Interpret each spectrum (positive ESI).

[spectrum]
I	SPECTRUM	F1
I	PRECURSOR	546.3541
146.982 <999>
341.303 <657> (C21H41O3+)
184.073 <221>
487.284 <196> (C23H45NaO7P+ (loss of C3H9N))
488.289 <127>
342.305 <100>
86.096 <94> (C5H12N+)
546.353 <71> (C26H54NNaO7P+ (precursor))
104.106 <69> (C5H14NO+)
123.119 <69>
Interpretation: Probably LPC 18:0, C26H54NO7P, as [M+Na]+. Estimated probability 0.76. Eluted at 7.3 min.

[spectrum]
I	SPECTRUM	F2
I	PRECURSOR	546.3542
146.983 <999>
341.308 <789>
487.284 <395> (C23H45NaO7P+ (loss of C3H9N))
184.074 <243>
342.311 <186>
546.359 <99> (C26H54NNaO7P+ (precursor))
488.275 <85> (C22H44NNaO7P+ (loss of C4H10))
461.266 <54> (C21H43NaO7P+ (loss of C5H11N))
86.095 <49> (C5H12N+)
285.281 <46> (C18H37O2+)
Interpretation: Probably LPC 18:0, C26H54NO7P, as [M+Na]+. Estimated probability 0.77. Eluted at 7.3 min.

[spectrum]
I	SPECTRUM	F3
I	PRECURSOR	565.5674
282.279 <999> (C18H36NO+)
310.309 <679> (C20H40NO+)
283.282 <195>
264.267 <144> (C18H34N+)
299.301 <123>
327.331 <118>
309.322 <100>
281.278 <94>
311.315 <89>
281.307 <69>
Interpretation: [M+H]+ of C36H72N2O2; probably N-[2-(hexadecanoylamino)ethyl]octadecanamide, CCCCCCCCCCCCCCCCCC(=O)NCCNC(=O)CCCCCCCCCCCCCCC or a near isomer. Estimated probability 0.71. Eluted at 9.9 min.
Candidates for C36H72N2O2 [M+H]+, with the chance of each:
  N-[2-(hexadecanoylamino)ethyl]octadecanamide, CCCCCCCCCCCCCCCCCC(=O)NCCNC(=O)CCCCCCCCCCCCCCC: 71%
  something else: 29%

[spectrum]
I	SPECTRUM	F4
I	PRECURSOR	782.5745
184.073 <999> (C5H15NO4P+)
355.066 <124>
358.066 <64>
356.082 <61>
357.070 <57>
207.997 <51>
432.090 <49>
225.039 <45>
185.079 <43>
297.075 <43>
Interpretation: Probably PC 36:4, C44H80NO8P, as [M+H]+. Estimated probability 0.76. Eluted at 10.3 min.

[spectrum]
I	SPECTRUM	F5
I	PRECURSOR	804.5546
146.983 <999> (C4H4O4P+)
184.073 <813>
621.491 <437>
804.561 <415> (C46H79NO8P+ (precursor))
745.481 <320> (C43H70O8P+ (loss of C3H9N))
746.467 <160> (C42H69NO8P+ (loss of C4H10))
747.499 <139> (C43H72O8P+ (loss of C3H7N))
599.503 <135> (C39H67O4+)
622.499 <135>
623.483 <134>
Interpretation: Likely formula C46H78NO8P ([M+H]+, ion C46H79NO8P+). Class: Glycerophospholipids. Estimated probability 0.76. Eluted at 8.1 min.

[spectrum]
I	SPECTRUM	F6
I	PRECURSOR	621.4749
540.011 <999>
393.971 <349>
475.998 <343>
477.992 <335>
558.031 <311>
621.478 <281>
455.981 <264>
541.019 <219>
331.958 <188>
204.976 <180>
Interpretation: Best ion formula, uncertain: C35H66NaO7+. This scan alone may not settle the call. Some main peaks are unassigned, so the spectrum may be mixed. Eluted at 8.5 min.

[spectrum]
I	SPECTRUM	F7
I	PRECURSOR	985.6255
504.307 <999>
505.309 <324>
184.076 <297> (C12H10NO+)
461.262 <95>
524.368 <73>
482.317 <71>
546.340 <67>
504.212 <65>
483.331 <59>
443.251 <42>
Interpretation: Best ion formula, uncertain: C46H96N2NaO14P2+. Estimated probability 0.70. Eluted at 7.2 min.

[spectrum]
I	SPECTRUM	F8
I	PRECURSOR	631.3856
455.348 <999> (C28H48NaO3+)
456.357 <351>
199.022 <217>
151.079 <212>
631.390 <123>
457.356 <67> (C26H49O6+)
104.106 <59>
184.064 <55>
120.084 <53>
86.058 <50>
Interpretation: Likely formula C34H56O9 ([M+Na]+, ion C34H56NaO9+). Estimated probability 0.82. Eluted at 7.4 min.

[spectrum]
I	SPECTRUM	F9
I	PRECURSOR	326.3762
326.375 <999> (C22H48N+ (precursor))
186.221 <986> (C12H28N+)
187.233 <118>
184.212 <72>
184.187 <71>
97.077 <50>
235.110 <46>
Interpretation: Tentatively Didecyl-dimethylammonium, CCCCCCCCCC[N+](C)(C)CCCCCCCCCC or a related isomer (C22H48N, [M]+). Class: Organonitrogen compounds. Estimated probability 0.62. Eluted at 13.2 min.
Candidates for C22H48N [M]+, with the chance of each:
  Didecyl-dimethylammonium, CCCCCCCCCC[N+](C)(C)CCCCCCCCCC: 62%
  something else: 38%

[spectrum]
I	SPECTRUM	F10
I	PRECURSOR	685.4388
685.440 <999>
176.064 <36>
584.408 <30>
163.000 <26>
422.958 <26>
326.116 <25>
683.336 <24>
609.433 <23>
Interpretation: Best ion formula, uncertain: C42H63NaO4P+. This ion alone may not settle the call. Eluted at 11.7 min.

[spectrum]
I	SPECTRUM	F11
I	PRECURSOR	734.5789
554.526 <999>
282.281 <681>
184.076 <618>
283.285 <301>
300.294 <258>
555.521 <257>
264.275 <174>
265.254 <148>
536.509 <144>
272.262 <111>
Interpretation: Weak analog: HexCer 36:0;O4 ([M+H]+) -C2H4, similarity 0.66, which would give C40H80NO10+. Eluted at 9.9 min.

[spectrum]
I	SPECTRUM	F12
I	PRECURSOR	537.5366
282.279 <999> (C18H36NO+)
283.281 <173>
299.311 <151>
281.293 <119> (C18H37N2+)
299.260 <41>
Interpretation: [M+H]+ of C34H68N2O2; probably N-[2-(hexadecanoylamino)ethyl]hexadecanamide, CCCCCCCCCCCCCCCC(=O)NCCNC(=O)CCCCCCCCCCCCCCC or a near isomer. Class: Fatty Acyls. Estimated probability 0.71. Eluted at 10.2 min.
Candidates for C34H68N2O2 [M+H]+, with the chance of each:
  N-[2-(hexadecanoylamino)ethyl]hexadecanamide, CCCCCCCCCCCCCCCC(=O)NCCNC(=O)CCCCCCCCCCCCCCC: 71%
  something else: 29%

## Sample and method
Species: Mus musculus
Mass spectrometer: maXis
Preparation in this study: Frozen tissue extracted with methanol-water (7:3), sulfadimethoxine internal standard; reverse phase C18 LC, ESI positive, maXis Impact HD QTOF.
Treatment: gavage of Tyrosocholic acid
Health: healthy
Extract: methanol-water (7:3)
Method: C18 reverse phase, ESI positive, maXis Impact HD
Material: ileum
Background: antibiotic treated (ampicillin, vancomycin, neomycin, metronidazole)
Data set: Antibiotic Mice All Tissue
Tags: Antibiotics, Bile Acids, Mice tissue
